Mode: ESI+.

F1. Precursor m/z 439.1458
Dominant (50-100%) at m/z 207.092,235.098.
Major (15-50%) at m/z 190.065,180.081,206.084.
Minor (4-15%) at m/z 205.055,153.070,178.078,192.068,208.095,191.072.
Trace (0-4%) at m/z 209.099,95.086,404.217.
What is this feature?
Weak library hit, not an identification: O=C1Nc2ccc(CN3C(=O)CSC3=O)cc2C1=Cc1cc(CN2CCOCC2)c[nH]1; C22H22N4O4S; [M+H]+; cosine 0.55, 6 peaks. Eluted at 522 s.

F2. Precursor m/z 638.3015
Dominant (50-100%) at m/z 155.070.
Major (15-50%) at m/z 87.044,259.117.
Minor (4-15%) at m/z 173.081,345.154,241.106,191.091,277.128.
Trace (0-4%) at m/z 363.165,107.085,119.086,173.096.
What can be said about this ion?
[M+NH4]+ of C28H44O15, probably CC(O)CC(=O)OC(C)CC(=O)OC(C)CC(=O)OC(C)CC(=O)OC(C)CC(=O)OC(C)CC(=O)OC(C)CC(=O)O. Likely class: Carboxylic acids and derivatives. Estimated probability 0.73. Eluted at 531 s.
Candidates for C28H44O15 [M+NH4]+, with the chance of each: CC(O)CC(=O)OC(C)CC(=O)OC(C)CC(=O)OC(C)CC(=O)OC(C)CC(=O)OC(C)CC(=O)OC(C)CC(=O)O (0.73); none of these (0.27)
Annotated peaks: 345.154 C16H25O8+; 277.128 C12H21O7+; 259.117 C12H19O6+; 241.106 C12H17O5+; 191.091 C8H15O5+; 173.081 C8H13O4+; 155.070 C8H11O3+; 87.044 C4H7O2+

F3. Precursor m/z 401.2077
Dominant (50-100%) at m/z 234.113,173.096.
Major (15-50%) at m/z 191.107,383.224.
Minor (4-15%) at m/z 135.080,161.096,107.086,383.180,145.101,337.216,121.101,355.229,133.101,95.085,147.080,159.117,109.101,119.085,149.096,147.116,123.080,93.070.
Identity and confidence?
Tentative formulas, best first: C22H29N2O5+ 0.52. If right, neutral C22H28N2O5, [M+H]+. Under C22H29N2O5+: fragments: 234.113 C13H16NO3+, 191.107 C12H15O2+, 173.096 C12H13O+, 161.096 C11H13O+, 159.117 C12H15+, 149.096 C10H13O+, 147.116 C11H15+, 147.080 C10H11O+, 145.101 C11H13+, 135.080 C9H11O+, 133.101 C10H13+, 123.080 C8H11O+, 121.101 C9H13+, 119.085 C9H11+, 109.101 C8H13+, 107.086 C8H11+, 95.085 C7H11+, 93.070 C7H9+. Eluted at 545 s.

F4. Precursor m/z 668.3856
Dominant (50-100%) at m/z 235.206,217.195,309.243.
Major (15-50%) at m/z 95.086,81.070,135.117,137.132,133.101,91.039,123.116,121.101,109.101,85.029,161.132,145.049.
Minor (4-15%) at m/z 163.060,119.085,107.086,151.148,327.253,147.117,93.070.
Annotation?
Best ion formula, uncertain: C31H58NO14+. Eluted at 560 s.
Annotated peaks: 327.253 C19H35O4+; 309.243 C19H33O3+; 235.206 C16H27O+; 217.195 C16H25+; 163.060 C6H11O5+; 161.132 C12H17+; 151.148 C11H19+; 147.117 C11H15+; 145.049 C6H9O4+; 137.132 C10H17+; 135.117 C10H15+; 133.101 C10H13+; 123.116 C9H15+; 121.101 C9H13+; 119.085 C9H11+; 109.101 C8H13+; 107.086 C8H11+; 95.086 C7H11+; 93.070 C7H9+; 91.039 C3H7O3+; 85.029 C4H5O2+; 81.070 C6H9+

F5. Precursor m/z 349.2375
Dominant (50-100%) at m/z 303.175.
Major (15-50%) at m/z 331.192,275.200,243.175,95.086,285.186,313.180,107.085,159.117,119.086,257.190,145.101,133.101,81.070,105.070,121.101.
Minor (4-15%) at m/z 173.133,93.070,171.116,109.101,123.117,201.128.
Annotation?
Best ion formula, uncertain: C21H33O4+. Estimated probability 0.90. Eluted at 566 s.
Annotated peaks: 285.186 C19H25O2+ (C2H8O2 lost); 275.200 C18H27O2+ (C3H6O2 lost); 257.190 C18H25O+ (C3H8O3 lost); 243.175 C17H23O+ (C4H10O3 lost); 201.128 C14H17O+ (C7H16O3 lost); 173.133 C13H17+ (C8H16O4 lost); 171.116 C13H15+ (C8H18O4 lost); 159.117 C12H15+ (C9H18O4 lost); 145.101 C11H13+; 133.101 C10H13+; 123.117 C9H15+; 121.101 C9H13+; 119.086 C9H11+; 109.101 C8H13+; 107.085 C8H11+; 105.070 C8H9+; 95.086 C7H11+; 93.070 C7H9+; 81.070 C6H9+

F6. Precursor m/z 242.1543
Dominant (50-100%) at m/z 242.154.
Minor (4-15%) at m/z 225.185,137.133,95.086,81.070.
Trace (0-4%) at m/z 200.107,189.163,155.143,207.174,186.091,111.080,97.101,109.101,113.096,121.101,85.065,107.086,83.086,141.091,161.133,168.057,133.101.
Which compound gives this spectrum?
Best ion formula, uncertain: C16H20NO+. Estimated probability 0.81. Eluted at 581 s.
Annotated peaks: 242.154 C16H20NO+ precursor; 200.107 C13H14NO+ (C3H6 lost); 186.091 C12H12NO+ (C4H8 lost); 168.057 C12H8O+•; 161.133 C12H17+ (C4H3NO lost); 137.133 C10H17+ (C6H3NO lost); 133.101 C10H13+ (C6H7NO lost); 121.101 C9H13+ (C7H7NO lost); 113.096 C7H13O+ (C9H7N lost); 111.080 C7H11O+ (C9H9N lost); 109.101 C8H13+ (C8H7NO lost); 107.086 C8H11+ (C8H9NO lost); 97.101 C7H13+ (C9H7NO lost); 95.086 C7H11+ (C9H9NO lost); 85.065 C5H9O+ (C11H11N lost); 83.086 C6H11+ (C10H9NO lost); 81.070 C6H9+ (C10H11NO lost)

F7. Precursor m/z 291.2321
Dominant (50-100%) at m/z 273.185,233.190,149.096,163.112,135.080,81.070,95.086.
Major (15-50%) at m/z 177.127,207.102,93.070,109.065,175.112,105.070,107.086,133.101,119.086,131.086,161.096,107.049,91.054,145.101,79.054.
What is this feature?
Ion formula C19H31O2+; adduct and structure open. Estimated probability 0.99. Eluted at 601 s.
Annotated peaks: 233.190 C16H25O+ (C3H6O lost); 177.127 C12H17O+ (C7H14O lost); 175.112 C12H15O+ (C7H16O lost); 163.112 C11H15O+ (C8H16O lost); 161.096 C11H13O+ (C8H18O lost); 149.096 C10H13O+ (C9H18O lost); 145.101 C11H13+ (C8H18O2 lost); 135.080 C9H11O+ (C10H20O lost); 133.101 C10H13+ (C9H18O2 lost); 131.086 C10H11+ (C9H20O2 lost); 119.086 C9H11+ (C10H20O2 lost); 109.065 C7H9O+ (C12H22O lost); 107.086 C8H11+ (C11H20O2 lost); 107.049 C7H7O+ (C12H24O lost); 105.070 C8H9+ (C11H22O2 lost); 95.086 C7H11+ (C12H20O2 lost); 93.070 C7H9+ (C12H22O2 lost); 91.054 C7H7+; 81.070 C6H9+; 79.054 C6H7+

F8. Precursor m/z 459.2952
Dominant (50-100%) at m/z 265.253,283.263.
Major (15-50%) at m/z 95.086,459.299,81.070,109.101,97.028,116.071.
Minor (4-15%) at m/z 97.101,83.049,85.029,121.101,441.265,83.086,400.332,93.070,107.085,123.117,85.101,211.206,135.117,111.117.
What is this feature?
Precursor loses C6H8O6 to 283.263. Fragments with one fitting formula: 135.117 C10H15+, 123.117 C9H15+, 121.101 C9H13+, 116.071 C5H10NO2+, 111.117 C8H15+, 109.101 C8H13+, 107.085 C8H11+, 97.101 C7H13+, 97.028 C5H5O2+, 95.086 C7H11+, 93.070 C7H9+, 85.101 C6H13+, 85.029 C4H5O2+, 83.086 C6H11+, 83.049 C5H7O+, 81.070 C6H9+. Eluted at 604 s.

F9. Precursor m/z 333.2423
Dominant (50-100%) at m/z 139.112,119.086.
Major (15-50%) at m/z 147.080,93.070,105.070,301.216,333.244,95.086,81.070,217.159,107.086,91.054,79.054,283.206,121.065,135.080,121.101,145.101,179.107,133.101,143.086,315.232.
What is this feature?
Ion formula C21H33O3+; adduct and structure open. This scan alone may not settle the call. Estimated probability 0.95. Eluted at 625 s.
Annotated peaks: 333.244 C21H33O3+ precursor; 315.232 C21H31O2+ (H2O lost); 301.216 C20H29O2+ (CH4O lost); 283.206 C20H27O+ (CH6O2 lost); 217.159 C15H21O+ (C6H12O2 lost); 179.107 C11H15O2+ (C10H18O lost); 147.080 C10H11O+ (C11H22O2 lost); 145.101 C11H13+ (C10H20O3 lost); 143.086 C11H11+ (C10H22O3 lost); 139.112 C9H15O+ (C12H18O2 lost); 135.080 C9H11O+ (C12H22O2 lost); 133.101 C10H13+; 121.101 C9H13+; 121.065 C8H9O+; 119.086 C9H11+; 107.086 C8H11+; 105.070 C8H9+; 95.086 C7H11+; 93.070 C7H9+; 91.054 C7H7+; 81.070 C6H9+; 79.054 C6H7+

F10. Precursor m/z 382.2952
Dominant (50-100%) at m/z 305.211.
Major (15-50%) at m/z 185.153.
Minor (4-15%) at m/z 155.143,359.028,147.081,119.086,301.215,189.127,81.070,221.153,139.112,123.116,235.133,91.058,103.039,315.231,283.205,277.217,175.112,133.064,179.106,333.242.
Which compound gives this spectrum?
Best ion formula, uncertain: C22H40NO4+. Estimated probability 0.87. Eluted at 653 s.
Candidates for C22H36O4 [M+NH4]+, with the chance of each: Ciprostene (calcium salt), CCCCCC(O)C=CC1C(O)CC2(C)CC(=CCCCC(=O)O)CC12 (0.10); Carbaprostacyclin methyl ester, CCCCCC(O)C=CC1C(O)CC2CC(=CCCCC(=O)OC)CC21 (0.04); Clinprost, CCCCCC(O)C=CC1C(O)CC2C=C(CCCCC(=O)OC)CC21 (0.04); none of these (0.82)
Annotated peaks: 333.242 C21H33O3+ (CH7NO lost); 315.231 C21H31O2+ (CH9NO2 lost); 305.211 C19H29O3+ (C3H11NO lost); 301.215 C20H29O2+ (C2H11NO2 lost); 283.205 C20H27O+ (C2H13NO3 lost); 277.217 C18H29O2+ (C4H11NO2 lost); 221.153 C14H21O2+ (C8H19NO2 lost); 189.127 C13H17O+ (C9H23NO3 lost); 185.153 C11H21O2+ (C11H19NO2 lost); 179.106 C11H15O2+; 175.112 C12H15O+; 155.143 C10H19O+; 147.081 C10H11O+; 139.112 C9H15O+; 133.064 C9H9O+; 123.116 C9H15+; 119.086 C9H11+; 103.039 C4H7O3+; 81.070 C6H9+

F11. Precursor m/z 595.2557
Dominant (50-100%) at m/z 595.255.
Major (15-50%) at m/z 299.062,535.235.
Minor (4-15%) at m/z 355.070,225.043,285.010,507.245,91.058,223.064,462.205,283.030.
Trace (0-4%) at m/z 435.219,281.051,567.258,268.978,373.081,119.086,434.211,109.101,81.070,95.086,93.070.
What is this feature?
Best ion formula, uncertain: C34H35N4O6+. Eluted at 659 s.

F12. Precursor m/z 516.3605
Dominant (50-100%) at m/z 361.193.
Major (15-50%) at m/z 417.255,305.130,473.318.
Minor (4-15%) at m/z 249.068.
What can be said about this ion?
Tentative formulas, best first: C31H51NO3P+ 0.17. Eluted at 714 s.

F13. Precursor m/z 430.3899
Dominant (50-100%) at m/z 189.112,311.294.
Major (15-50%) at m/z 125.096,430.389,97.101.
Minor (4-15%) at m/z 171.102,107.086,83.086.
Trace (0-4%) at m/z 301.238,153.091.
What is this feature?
Tentatively Bis(2-ethylhexyl) nonanedioate, CCCCC(CC)COC(=O)CCCCCCCC(=O)OCC(CC)CCCC or a related isomer (C25H48O4, [M+NH4]+). Likely class: Fatty Acyls. Estimated probability 0.55. Eluted at 766 s.
Candidates for C25H48O4 [M+NH4]+, with the chance of each: Bis(2-ethylhexyl) nonanedioate, CCCCC(CC)COC(=O)CCCCCCCC(=O)OCC(CC)CCCC (0.18); none of these (0.82)
Annotated peaks: 430.389 C25H52NO4+ precursor; 311.294 C20H39O2+ (C5H13NO2 lost); 189.112 C9H17O4+; 171.102 C9H15O3+; 125.096 C8H13O+; 107.086 C8H11+; 97.101 C7H13+; 83.086 C6H11+

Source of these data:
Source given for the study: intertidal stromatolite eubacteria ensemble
Instrument: Q Exactive
Study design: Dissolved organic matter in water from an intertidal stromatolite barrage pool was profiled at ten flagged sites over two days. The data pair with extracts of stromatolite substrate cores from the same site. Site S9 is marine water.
Sample: material: pool water (dissolved organic matter); site: S1; method: C18 reverse phase, positive ESI, Q Exactive; setting: stromatolite barrage pool
Dataset: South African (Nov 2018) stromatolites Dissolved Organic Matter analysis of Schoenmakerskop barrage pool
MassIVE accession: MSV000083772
